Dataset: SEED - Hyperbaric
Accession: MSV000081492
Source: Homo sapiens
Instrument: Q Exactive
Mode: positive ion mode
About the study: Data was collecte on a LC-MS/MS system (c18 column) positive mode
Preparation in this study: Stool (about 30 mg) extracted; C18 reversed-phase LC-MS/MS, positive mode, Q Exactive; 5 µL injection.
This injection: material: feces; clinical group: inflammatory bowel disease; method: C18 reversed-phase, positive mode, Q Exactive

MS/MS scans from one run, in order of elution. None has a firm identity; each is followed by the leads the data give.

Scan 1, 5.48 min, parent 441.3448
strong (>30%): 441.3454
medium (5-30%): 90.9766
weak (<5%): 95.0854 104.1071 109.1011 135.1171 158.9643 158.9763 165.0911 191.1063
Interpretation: Ion formula C26H46N2NaO2+; adduct and structure open. This ion alone may not settle the call.

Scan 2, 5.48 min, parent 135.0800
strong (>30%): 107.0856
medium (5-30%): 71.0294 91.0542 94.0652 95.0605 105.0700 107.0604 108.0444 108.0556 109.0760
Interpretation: Ion C9H11O+, likely [M+H]+ of C9H10O; structure open.
Structure candidates for C9H10O [M+H]+, most likely first: 2,4-Dimethylbenzaldehyde, Cc1ccc(C=O)c(C)c1, p=17%; 3,4-Dimethylbenzaldehyde, Cc1ccc(C=O)cc1C, p=8%; not listed, p=75%
Assigned peaks: m/z 107.0856 C8H11+ loss of CO; m/z 105.0700 C8H9+ loss of CH2O; m/z 91.0542 C7H7+ loss of C2H4O

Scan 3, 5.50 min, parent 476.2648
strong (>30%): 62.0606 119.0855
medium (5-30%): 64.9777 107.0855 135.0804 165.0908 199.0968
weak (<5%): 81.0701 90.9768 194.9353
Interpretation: Ranked ion formulas (unconfirmed): C26H38NO7+ 0.62. Assuming C26H38NO7+: fragment formulas: 199.0968 C10H15O4+, 165.0908 C10H13O2+, 135.0804 C9H11O+, 119.0855 C9H11+, 107.0855 C8H11+, 81.0701 C6H9+. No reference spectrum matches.

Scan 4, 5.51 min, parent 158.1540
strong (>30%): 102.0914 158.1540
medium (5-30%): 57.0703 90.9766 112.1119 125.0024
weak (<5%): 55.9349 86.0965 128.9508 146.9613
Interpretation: Ion C9H20NO+, likely [M+H]+ of C9H19NO; structure open.
Structure candidates for C9H19NO [M+H]+, most likely first: 3-methyl-N-(2-methylpropyl)butanamide, CC(C)CNC(=O)CC(C)C, p=6%; N-(2-methylpropyl)pentanamide, CCCCC(=O)NCC(C)C, p=6%; N,N-dibutylformamide, CCCCN(C=O)CCCC, p=5%; not listed, p=83%
Assigned peaks: m/z 158.1540 C9H20NO+ precursor; m/z 112.1119 C7H14N+ loss of C2H6O; m/z 102.0914 C5H12NO+ loss of C4H8; m/z 86.0965 C5H12N+ loss of C4H8O; m/z 57.0703 C4H9+ loss of C5H11NO

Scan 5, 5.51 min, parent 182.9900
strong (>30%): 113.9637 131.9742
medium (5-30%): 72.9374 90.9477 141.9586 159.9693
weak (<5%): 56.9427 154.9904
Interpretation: Likely inorganic or metal-containing ion.

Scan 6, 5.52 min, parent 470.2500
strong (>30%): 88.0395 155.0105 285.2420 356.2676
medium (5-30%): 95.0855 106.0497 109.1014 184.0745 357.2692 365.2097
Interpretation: A weak lead: LPS 14:0, C20H40NO9P, [M+H]+.
Assigned peaks: m/z 365.2097 C17H34O6P+ loss of C3H7NO3; m/z 285.2420 C17H33O3+ loss of C3H8NO6P; m/z 155.0105 C3H8O5P+; m/z 109.1014 C8H13+; m/z 106.0497 C3H8NO3+; m/z 95.0855 C7H11+; m/z 88.0395 C3H6NO2+

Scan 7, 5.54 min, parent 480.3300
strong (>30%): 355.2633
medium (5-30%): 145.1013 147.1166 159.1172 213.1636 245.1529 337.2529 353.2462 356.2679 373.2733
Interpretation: Ion formula probably C27H46NO6+. Class: Steroids and steroid derivatives.
Assigned peaks: m/z 373.2733 C24H37O3+ loss of C3H9NO3; m/z 355.2633 C24H35O2+ loss of C3H11NO4; m/z 353.2462 C24H33O2+ loss of C3H13NO4; m/z 337.2529 C24H33O+ loss of C3H13NO5; m/z 245.1529 C16H21O2+; m/z 213.1636 C16H21+; m/z 159.1172 C12H15+; m/z 147.1166 C11H15+; m/z 145.1013 C11H13+

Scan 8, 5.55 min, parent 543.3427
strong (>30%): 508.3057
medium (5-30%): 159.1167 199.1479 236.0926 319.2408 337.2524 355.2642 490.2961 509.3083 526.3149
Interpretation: Neutral losses: NH3 to 526.3149, H2O + NH3 to 508.3057. Ranked ion formulas (unconfirmed): C31H47N2O6+ 0.85. Top candidate: [M+NH4]+ of C31H43NO6. Assuming C31H47N2O6+: fragments: 526.3149 C31H44NO6+, 508.3057 C31H42NO5+, 490.2961 C31H40NO4+, 355.2642 C24H35O2+, 337.2524 C24H33O+, 319.2408 C24H31+, 236.0926 C12H14NO4+, 199.1479 C15H19+, 159.1167 C12H15+. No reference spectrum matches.

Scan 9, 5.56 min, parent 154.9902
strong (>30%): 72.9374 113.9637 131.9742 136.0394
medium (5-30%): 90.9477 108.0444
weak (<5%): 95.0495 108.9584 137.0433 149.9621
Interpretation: Likely inorganic or metal-containing ion.

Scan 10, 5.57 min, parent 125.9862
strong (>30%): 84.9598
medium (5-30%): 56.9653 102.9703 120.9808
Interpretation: Probably not a sample metabolite as such: calcium adduct ion, CaC3H4NO2+.

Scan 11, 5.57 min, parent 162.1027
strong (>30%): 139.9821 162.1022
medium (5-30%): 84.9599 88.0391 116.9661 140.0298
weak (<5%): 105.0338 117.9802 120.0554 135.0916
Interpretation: Likely inorganic or metal-containing ion. This scan alone may not settle the call.

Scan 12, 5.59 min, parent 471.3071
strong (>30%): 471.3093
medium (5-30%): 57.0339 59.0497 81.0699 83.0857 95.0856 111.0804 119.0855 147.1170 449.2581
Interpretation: Ion C27H44NaO5+, likely [M+Na]+ of C27H44O5; structure open. This scan alone may not settle the call.
Structure candidates for C27H44O5 [M+Na]+, most likely first: 2-Deoxyecdysone, CC(C(O)CCC(C)(C)O)C1CCC2(O)C3=CC(=O)C4CC(O)CCC4(C)C3CCC12C, p=13%; not listed, p=87%
Assigned peaks: m/z 471.3093 C27H44NaO5+ precursor; m/z 147.1170 C11H15+; m/z 119.0855 C9H11+; m/z 111.0804 C7H11O+; m/z 95.0856 C7H11+; m/z 83.0857 C6H11+; m/z 81.0699 C6H9+; m/z 59.0497 C3H7O+; m/z 57.0339 C3H5O+

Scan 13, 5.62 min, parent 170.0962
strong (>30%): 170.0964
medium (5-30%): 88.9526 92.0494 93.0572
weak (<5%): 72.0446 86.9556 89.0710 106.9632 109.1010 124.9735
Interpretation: Ion formula C12H12N+; adduct and structure open.

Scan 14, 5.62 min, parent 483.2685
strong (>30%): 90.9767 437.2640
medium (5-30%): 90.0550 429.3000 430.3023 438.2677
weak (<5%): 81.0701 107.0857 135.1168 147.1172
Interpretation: Neutral losses: CH2O2 to 437.2640. Fragments with one fitting formula: 90.0550 C3H8NO2+. Formula: undetermined. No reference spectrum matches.

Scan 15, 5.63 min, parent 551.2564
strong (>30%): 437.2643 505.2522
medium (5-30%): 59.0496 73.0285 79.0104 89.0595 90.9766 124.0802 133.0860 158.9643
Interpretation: Neutral losses: CH2O2 to 505.2522. Fragments with one fitting formula: 133.0860 C6H13O3+, 89.0595 C4H9O2+, 73.0285 C3H5O2+, 59.0496 C3H7O+. Often a marker: 133.0860 (polyethylene glycol unit), 89.0595 (polyethylene glycol unit); isomers are possible. Formula: undetermined. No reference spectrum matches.

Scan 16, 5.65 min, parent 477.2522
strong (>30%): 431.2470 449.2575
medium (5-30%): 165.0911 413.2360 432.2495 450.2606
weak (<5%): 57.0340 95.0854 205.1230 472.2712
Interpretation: Neutral losses: CO to 449.2575, CH2O2 to 431.2470, CH2O2 + H2O to 413.2360. Ranked ion formulas (unconfirmed): C32H33N2O2+ 0.25. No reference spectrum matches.

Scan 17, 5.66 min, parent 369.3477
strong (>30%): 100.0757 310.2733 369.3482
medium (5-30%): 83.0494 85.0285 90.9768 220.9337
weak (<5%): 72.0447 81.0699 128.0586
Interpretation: Ion formula probably C22H45N2O2+.
Structure candidates for C22H45N2O2 [M]+, most likely first: CCCCCCCCCCCCCC(=O)N(CCC[N+](C)(C)C)C(C)=O (in silico), p=13%; not listed, p=87%
Assigned peaks: m/z 369.3482 C22H45N2O2+ precursor; m/z 310.2733 C19H36NO2+ loss of C3H9N; m/z 100.0757 C5H10NO+; m/z 85.0285 C4H5O2+; m/z 83.0494 C5H7O+; m/z 81.0699 C6H9+; m/z 72.0447 C3H6NO+

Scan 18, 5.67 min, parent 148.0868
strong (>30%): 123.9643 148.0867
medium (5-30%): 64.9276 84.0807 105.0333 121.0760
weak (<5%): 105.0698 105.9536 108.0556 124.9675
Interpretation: Ion formula probably C8H10N3+. This scan alone may not settle the call.

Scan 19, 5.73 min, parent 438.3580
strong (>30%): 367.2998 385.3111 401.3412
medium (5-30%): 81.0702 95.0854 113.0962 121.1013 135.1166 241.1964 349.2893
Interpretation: Ion C26H48NO4+, likely [M+NH4]+ of C26H44O4; structure open. Class: Steroids and steroid derivatives.
Structure candidates for C26H44O4 [M+NH4]+, most likely first: CCC(=O)CCC(C)C1CCC2C3C(O)CC4CC(O)CCC4(C)C3CC(O)C12C, p=5%; CC(=O)CCCC(C)C1CCC2C3C(O)CC4CC(O)CCC4(C)C3CC(O)C12C (in silico), p=3%; CC(C=O)CC(C)C1CCC2C3C(O)C(C)C4CC(O)CCC4(C)C3CC(O)C12C, p=3%; not listed, p=89%
Assigned peaks: m/z 385.3111 C26H41O2+ loss of 2 H2O + NH3; m/z 367.2998 C26H39O+ loss of H9NO3; m/z 349.2893 C26H37+ loss of H11NO4; m/z 135.1166 C10H15+; m/z 121.1013 C9H13+; m/z 113.0962 C7H13O+; m/z 95.0854 C7H11+; m/z 81.0702 C6H9+

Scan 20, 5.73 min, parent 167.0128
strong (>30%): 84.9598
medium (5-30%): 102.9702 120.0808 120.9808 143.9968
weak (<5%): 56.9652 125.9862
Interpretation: Likely inorganic or metal-containing ion.

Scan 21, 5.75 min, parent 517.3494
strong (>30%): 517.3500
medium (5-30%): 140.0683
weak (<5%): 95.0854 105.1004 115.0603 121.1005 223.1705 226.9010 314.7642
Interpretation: Ion formula C29H50NaO6+; adduct and structure open. This ion alone may not settle the call.

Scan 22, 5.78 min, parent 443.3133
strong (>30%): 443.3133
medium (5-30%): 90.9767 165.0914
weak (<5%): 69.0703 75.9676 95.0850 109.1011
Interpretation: Ion C26H44NaO4+, likely [M+Na]+ of C26H44O4; structure open. Class: Steroids and steroid derivatives. This ion alone may not settle the call.
Assigned peaks: m/z 443.3133 C26H44NaO4+ precursor; m/z 165.0914 C10H13O2+; m/z 109.1011 C8H13+; m/z 95.0850 C7H11+; m/z 69.0703 C5H9+

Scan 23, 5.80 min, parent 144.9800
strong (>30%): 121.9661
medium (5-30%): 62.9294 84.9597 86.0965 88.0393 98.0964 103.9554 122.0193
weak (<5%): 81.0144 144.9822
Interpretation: Likely inorganic or metal-containing ion.

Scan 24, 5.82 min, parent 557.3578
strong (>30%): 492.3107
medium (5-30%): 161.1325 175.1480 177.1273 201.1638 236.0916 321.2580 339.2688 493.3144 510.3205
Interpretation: Ion formula probably C32H49N2O6+.
Structure candidates for C32H45NO6 [M+NH4]+, most likely first: CC(CCC(=O)Nc1ccc(O)c(C(=O)O)c1)C1CCC2C3CCC4CC(OC=O)CCC4(C)C3CCC12C (in silico), p=10%; not listed, p=90%
Assigned peaks: m/z 510.3205 C31H44NO5+ loss of CH5NO; m/z 492.3107 C31H42NO4+ loss of CH7NO2; m/z 339.2688 C24H35O+; m/z 321.2580 C24H33+; m/z 236.0916 C12H14NO4+; m/z 201.1638 C15H21+; m/z 177.1273 C12H17O+; m/z 175.1480 C13H19+; m/z 161.1325 C12H17+

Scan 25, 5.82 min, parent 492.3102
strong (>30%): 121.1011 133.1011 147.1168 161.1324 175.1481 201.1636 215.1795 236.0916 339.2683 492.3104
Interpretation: Ion C31H42NO4+, likely [M+H-2H2O]+ of C31H45NO6; structure open. Class: Steroids and steroid derivatives.
Structure candidates for C31H45NO6 [M+H-2H2O]+, most likely first: CC(CCC(=O)Nc1ccc(O)c(C(=O)O)c1)C1CCC2C3CCC4CC(O)CCC4(C)C3CC(O)C12C (in silico), p=12%; CC(CCC(=O)Nc1ccc(O)c(C(=O)O)c1)C1CCC2C3C(O)CC4CC(O)CCC4(C)C3CCC12C, p=5%; not listed, p=83%
Assigned peaks: m/z 492.3104 C31H42NO4+ precursor; m/z 339.2683 C24H35O+ loss of C7H7NO3; m/z 236.0916 C12H14NO4+; m/z 215.1795 C16H23+; m/z 201.1636 C15H21+; m/z 175.1481 C13H19+; m/z 161.1324 C12H17+; m/z 147.1168 C11H15+; m/z 133.1011 C10H13+; m/z 121.1011 C9H13+

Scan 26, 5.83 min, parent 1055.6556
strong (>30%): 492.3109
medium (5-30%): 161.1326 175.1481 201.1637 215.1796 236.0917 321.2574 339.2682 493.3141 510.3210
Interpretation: Ion formula probably C62H91N2O12+. Class: Steroids and steroid derivatives.
Structure candidates for C31H45NO6 [2M+H]+, most likely first: CC(CCC(=O)Nc1ccc(O)c(C(=O)O)c1)C1CCC2C3CCC4CC(O)CCC4(C)C3CC(O)C12C (in silico), p=12%; CC(CCC(=O)Nc1ccc(O)c(C(=O)O)c1)C1CCC2C3C(O)CC4CC(O)CCC4(C)C3CCC12C, p=6%; CC(CCC(=O)c1ccc(O)c(C(=O)O)c1N)C1CCC2C3C(O)CC4CC(O)CCC4(C)C3CCC12C, p=4%; not listed, p=78%
Assigned peaks: m/z 510.3210 C31H44NO5+; m/z 492.3109 C31H42NO4+; m/z 339.2682 C24H35O+; m/z 321.2574 C24H33+; m/z 236.0917 C12H14NO4+; m/z 215.1796 C16H23+; m/z 201.1637 C15H21+; m/z 175.1481 C13H19+; m/z 161.1326 C12H17+

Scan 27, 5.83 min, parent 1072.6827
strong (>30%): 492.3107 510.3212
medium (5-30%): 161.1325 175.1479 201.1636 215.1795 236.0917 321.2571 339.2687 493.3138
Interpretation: Ion C62H94N3O12+, likely [2M+NH4]+ of C31H45NO6; structure open. Class: Steroids and steroid derivatives. This ion alone may not settle the call.
Assigned peaks: m/z 510.3212 C31H44NO5+; m/z 492.3107 C31H42NO4+; m/z 339.2687 C24H35O+; m/z 321.2571 C24H33+; m/z 236.0917 C12H14NO4+; m/z 215.1795 C16H23+; m/z 201.1636 C15H21+; m/z 175.1479 C13H19+; m/z 161.1325 C12H17+

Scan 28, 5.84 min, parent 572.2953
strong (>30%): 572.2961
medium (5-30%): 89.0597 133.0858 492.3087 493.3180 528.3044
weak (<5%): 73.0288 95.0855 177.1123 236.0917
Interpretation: Neutral losses: CO2 to 528.3044. Fragments with one fitting formula: 133.0858 C6H13O3+, 95.0855 C7H11+, 89.0597 C4H9O2+, 73.0288 C3H5O2+. Often a marker: 133.0858 (polyethylene glycol unit), 89.0597 (polyethylene glycol unit); isomers are possible. Ranked ion formulas (unconfirmed): C26H48NNaO9P+ 0.11. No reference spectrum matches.

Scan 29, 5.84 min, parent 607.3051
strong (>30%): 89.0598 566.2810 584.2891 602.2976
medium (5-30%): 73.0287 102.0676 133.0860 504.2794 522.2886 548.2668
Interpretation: Fragments with one fitting formula: 133.0860 C6H13O3+, 89.0598 C4H9O2+, 73.0287 C3H5O2+. Often a marker: 133.0860 (polyethylene glycol unit), 89.0598 (polyethylene glycol unit); isomers are possible. Formula: undetermined. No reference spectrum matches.

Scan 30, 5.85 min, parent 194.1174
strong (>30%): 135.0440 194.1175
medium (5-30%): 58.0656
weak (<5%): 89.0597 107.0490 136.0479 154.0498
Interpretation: [M]+ of C11H16NO2; best candidate, uncertain: (4-carboxyphenyl)methyl-trimethylazanium, C[N+](C)(C)Cc1ccc(C(=O)O)cc1.
Structure candidates for C11H16NO2 [M]+, most likely first: (4-carboxyphenyl)methyl-trimethylazanium, C[N+](C)(C)Cc1ccc(C(=O)O)cc1, p=58%; (3-carboxyphenyl)methyl-trimethylazanium, C[N+](C)(C)Cc1cccc(C(=O)O)c1, p=6%; not listed, p=36%
Assigned peaks: m/z 194.1175 C11H16NO2+ precursor; m/z 135.0440 C8H7O2+ loss of C3H9N; m/z 107.0490 C7H7O+ loss of C4H9NO; m/z 58.0656 C3H8N+ loss of C8H8O2

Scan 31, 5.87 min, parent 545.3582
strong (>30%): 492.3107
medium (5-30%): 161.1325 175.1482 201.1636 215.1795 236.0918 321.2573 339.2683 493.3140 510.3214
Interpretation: Tentatively CC(CCC(=O)Nc1ccc(O)c(C(=O)O)c1)C1CCC2C3C(O)CC4CC(O)CCC4(C)C3CCC12C or a related isomer (C31H45NO6, [M+NH4]+). Class: Steroids and steroid derivatives.
Structure candidates for C31H45NO6 [M+NH4]+, most likely first: CC(CCC(=O)Nc1ccc(O)c(C(=O)O)c1)C1CCC2C3C(O)CC4CC(O)CCC4(C)C3CCC12C, p=27%; not listed, p=73%
Assigned peaks: m/z 510.3214 C31H44NO5+ loss of H2O + NH3; m/z 492.3107 C31H42NO4+ loss of 2 H2O + NH3; m/z 339.2683 C24H35O+; m/z 321.2573 C24H33+; m/z 236.0918 C12H14NO4+; m/z 215.1795 C16H23+; m/z 201.1636 C15H21+; m/z 175.1482 C13H19+; m/z 161.1325 C12H17+

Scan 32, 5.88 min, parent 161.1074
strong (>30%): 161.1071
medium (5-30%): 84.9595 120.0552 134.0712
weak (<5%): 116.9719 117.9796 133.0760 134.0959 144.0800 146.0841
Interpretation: Ion formula C10H13N2+; adduct and structure open. This scan alone may not settle the call.

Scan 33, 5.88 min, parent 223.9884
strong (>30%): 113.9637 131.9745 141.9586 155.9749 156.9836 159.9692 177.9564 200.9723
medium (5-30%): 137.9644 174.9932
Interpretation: Likely inorganic or metal-containing ion.

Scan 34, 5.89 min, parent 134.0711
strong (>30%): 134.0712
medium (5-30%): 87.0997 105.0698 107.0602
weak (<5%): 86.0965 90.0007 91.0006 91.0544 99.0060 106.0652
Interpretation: Ion C7H8N3+, likely [M+H]+ of C7H7N3; structure open.
